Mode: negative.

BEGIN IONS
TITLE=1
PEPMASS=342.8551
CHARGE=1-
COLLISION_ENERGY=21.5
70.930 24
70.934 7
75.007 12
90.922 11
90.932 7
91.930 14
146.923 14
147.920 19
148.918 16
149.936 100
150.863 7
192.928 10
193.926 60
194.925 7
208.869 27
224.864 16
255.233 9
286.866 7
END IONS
Reads as inorganic or metal-containing ion. (p = 0.80). Eluted at 454 s.

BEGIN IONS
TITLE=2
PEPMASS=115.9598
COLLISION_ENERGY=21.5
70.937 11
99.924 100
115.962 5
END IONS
Reads as inorganic or metal-containing ion. This scan alone may not settle the call. (p = 0.78) The spectrum may be mixed. Eluted at 455 s.

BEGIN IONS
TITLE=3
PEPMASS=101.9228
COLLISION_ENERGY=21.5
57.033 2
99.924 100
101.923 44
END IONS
Reads as inorganic or metal-containing ion. This scan alone may not settle the call. (p = 0.78) The spectrum may be mixed. Eluted at 455 s.

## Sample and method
Organism: Solanum lycopersicum
Instrument: Thermo Q Exactive Plus Orbitrap
Sample metadata: method: C30 reversed phase, negative mode; extract: isopropanol/chloroform/methanol lipid extraction; treatment: hypoxia (48 h waterlogging); strain: Moneymaker; material: roots
Dataset: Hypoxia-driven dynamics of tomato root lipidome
